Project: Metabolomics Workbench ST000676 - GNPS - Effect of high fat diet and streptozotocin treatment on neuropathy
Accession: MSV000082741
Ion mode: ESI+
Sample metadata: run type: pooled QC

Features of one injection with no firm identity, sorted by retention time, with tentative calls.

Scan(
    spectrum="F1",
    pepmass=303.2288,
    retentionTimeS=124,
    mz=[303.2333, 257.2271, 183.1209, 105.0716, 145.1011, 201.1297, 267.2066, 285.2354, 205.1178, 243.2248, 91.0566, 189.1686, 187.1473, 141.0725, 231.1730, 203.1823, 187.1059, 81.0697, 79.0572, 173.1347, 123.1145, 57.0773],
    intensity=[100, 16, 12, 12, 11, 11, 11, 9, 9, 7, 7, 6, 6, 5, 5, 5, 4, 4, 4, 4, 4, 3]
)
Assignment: Losses from the precursor: 2 H2O to 267.2066. Small ions: 81.0697 C6H9+. No confident formula. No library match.

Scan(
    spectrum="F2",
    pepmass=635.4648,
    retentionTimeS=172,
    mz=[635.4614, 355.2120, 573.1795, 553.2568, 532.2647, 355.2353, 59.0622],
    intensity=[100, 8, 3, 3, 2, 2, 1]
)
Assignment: Best ion formula, uncertain: C36H68KO6+. Another ion of the same compound would help confirm this.

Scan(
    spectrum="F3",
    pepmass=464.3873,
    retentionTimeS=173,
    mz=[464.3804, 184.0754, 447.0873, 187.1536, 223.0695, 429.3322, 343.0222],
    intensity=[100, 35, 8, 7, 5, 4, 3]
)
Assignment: Tentative formulas, best first: C32H50NO+ (score 0.14, explains 34%). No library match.

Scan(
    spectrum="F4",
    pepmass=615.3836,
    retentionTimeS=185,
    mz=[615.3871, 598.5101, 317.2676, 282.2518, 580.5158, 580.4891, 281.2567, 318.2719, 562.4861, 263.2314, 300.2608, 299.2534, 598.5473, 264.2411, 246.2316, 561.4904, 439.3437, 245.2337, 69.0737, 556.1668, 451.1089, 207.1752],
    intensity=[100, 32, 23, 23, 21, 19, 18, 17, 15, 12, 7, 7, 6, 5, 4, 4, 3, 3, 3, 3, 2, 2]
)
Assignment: Composition C34H56NaO8+; not identified further. Another ion of the same compound would help confirm this.

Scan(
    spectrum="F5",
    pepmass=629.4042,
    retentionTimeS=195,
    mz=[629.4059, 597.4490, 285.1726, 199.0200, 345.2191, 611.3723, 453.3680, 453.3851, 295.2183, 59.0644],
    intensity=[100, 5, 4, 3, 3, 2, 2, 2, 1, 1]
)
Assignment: Composition C35H58NaO8+; not identified further. Another ion of the same compound would help confirm this.

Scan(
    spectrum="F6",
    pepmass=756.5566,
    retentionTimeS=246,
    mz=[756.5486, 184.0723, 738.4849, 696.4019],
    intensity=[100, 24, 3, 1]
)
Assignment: Best ion formula, uncertain: C42H79NO8P+. Class: Glycerophospholipids.
Peak formulas, by exact mass: 756.5486 C42H79NO8P+ precursor | 184.0723 C9H12O4+•

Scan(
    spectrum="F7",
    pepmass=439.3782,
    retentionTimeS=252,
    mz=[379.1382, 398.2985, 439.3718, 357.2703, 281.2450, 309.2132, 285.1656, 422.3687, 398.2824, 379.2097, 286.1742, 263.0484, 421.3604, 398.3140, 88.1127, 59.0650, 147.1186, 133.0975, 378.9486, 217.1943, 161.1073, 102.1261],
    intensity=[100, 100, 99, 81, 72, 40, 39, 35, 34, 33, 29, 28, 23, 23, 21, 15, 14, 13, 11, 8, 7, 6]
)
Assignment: Small ions: 161.1073 C10H13N2+, 88.1127 C5H14N+. No confident formula. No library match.

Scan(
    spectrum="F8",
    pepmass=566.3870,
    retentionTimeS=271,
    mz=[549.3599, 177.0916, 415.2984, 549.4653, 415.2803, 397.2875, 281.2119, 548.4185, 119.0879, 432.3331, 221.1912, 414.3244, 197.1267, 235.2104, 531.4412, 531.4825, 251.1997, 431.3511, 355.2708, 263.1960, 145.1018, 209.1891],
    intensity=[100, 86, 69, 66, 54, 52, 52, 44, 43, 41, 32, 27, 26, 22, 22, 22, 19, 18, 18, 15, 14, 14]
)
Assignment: Losses from the precursor: NH3 to 549.3599. Small ions: 145.1018 C11H13+. No confident formula. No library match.

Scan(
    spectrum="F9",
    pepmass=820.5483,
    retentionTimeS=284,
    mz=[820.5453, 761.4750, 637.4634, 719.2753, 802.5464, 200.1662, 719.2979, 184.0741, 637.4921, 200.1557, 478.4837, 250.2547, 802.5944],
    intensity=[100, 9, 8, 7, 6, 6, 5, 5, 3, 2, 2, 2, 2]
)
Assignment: Best ion formula, uncertain: C44H80NNaO9P+. Another ion of the same compound would help confirm this.

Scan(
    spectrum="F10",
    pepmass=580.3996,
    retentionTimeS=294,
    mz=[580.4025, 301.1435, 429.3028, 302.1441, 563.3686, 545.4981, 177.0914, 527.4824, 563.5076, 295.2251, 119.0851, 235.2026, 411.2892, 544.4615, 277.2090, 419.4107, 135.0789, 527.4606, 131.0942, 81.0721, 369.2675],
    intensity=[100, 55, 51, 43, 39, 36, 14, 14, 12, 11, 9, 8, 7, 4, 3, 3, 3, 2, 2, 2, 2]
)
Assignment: Small ions: 119.0851 C9H11+. Tentative formulas, best first: C29H59NO8P+ (score 0.21, explains 65%). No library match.

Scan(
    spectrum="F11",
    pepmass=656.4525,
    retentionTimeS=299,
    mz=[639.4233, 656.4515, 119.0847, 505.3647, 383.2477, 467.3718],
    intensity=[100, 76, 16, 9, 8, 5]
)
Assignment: Losses from the precursor: NH3 to 639.4233. Small ions: 119.0847 C9H11+. No confident formula. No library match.

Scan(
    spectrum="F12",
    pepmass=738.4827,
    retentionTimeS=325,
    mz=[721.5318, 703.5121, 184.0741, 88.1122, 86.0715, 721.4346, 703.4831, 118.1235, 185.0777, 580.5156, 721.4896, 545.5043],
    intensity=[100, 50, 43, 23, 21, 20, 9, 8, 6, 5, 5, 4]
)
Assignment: Small ions: 118.1235 C6H16NO+, 88.1122 C5H14N+. No confident formula. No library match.

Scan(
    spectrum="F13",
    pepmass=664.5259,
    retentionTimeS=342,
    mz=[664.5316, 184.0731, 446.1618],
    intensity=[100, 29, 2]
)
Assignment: Ion C36H75NO7P+, likely [M+H]+ of C36H74NO7P; structure open. Class: Glycerophospholipids.
Peak formulas, by exact mass: 664.5316 C36H75NO7P+ precursor | 184.0731 C5H15NO4P+

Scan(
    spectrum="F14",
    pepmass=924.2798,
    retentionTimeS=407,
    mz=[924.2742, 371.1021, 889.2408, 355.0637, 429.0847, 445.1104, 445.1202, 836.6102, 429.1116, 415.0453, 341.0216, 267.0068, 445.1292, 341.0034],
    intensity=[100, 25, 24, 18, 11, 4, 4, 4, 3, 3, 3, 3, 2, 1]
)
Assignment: Likely siloxane background ion.

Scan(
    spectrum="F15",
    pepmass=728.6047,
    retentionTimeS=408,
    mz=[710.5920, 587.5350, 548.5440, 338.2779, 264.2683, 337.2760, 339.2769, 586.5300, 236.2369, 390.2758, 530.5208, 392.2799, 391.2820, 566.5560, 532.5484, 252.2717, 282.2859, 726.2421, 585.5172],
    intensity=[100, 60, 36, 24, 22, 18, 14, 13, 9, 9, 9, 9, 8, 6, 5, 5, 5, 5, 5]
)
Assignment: Ion C42H82NO8+, likely [M+H]+ of C42H81NO8; structure open. Class: Sphingolipids.
Peak formulas, by exact mass: 710.5920 C42H80NO7+ (H2O lost) | 586.5300 C39H70O3+• | 532.5484 C36H70NO+ (C6H12O7 lost) | 392.2799 C23H38NO4+ | 337.2760 C24H35N+• | 264.2683 C18H34N+ | 236.2369 C16H30N+

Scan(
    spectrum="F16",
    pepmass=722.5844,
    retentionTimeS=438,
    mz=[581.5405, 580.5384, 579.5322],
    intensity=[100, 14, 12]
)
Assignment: Best ion formula, uncertain: C40H83NO7P+. What was isolated is the M+2 isotope of that ion.

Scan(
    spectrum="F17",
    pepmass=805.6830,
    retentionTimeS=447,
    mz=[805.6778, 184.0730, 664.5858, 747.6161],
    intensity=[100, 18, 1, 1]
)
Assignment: Probably SM 40:0;O3, C45H93N2O7P, as [M+H]+.
Peak formulas, by exact mass: 805.6778 C45H94N2O7P+ precursor | 184.0730 C5H15NO4P+

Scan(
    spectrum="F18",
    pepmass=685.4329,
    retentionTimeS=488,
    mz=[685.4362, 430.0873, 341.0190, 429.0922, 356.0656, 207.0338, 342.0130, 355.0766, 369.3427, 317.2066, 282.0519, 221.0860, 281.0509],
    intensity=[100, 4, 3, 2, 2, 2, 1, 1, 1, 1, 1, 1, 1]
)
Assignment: Likely siloxane background ion.

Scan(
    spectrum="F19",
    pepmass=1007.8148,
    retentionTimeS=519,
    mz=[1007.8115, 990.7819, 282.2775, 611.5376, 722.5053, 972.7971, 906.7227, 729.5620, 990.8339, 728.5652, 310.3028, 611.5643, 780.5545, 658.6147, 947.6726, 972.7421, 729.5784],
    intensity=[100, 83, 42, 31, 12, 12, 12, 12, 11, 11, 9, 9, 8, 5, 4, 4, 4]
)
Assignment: Best ion formula, uncertain: C59H112N2O8P+.

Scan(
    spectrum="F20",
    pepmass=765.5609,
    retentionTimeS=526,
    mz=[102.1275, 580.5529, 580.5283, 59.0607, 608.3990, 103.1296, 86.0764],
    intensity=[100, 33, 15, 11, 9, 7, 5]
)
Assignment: Small ions: 102.1275 C6H16N+, 59.0607 C2H7N2+. No confident formula. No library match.

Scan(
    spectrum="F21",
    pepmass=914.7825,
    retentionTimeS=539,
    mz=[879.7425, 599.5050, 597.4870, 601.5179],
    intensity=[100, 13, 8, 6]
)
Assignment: Best ion formula, uncertain: C57H104NO7+.
Peak formulas, by exact mass: 879.7425 C57H99O6+ (H2O + NH3 lost) | 601.5179 C39H69O4+ | 599.5050 C39H67O4+ | 597.4870 C39H65O4+

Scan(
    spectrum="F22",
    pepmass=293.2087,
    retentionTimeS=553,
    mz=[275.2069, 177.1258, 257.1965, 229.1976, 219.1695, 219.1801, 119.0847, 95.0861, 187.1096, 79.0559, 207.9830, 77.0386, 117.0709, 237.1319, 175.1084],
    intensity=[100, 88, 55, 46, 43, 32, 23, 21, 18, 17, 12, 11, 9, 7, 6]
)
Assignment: Small ions: 119.0847 C9H11+, 95.0861 C7H11+, 77.0386 C6H5+. No confident formula. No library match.
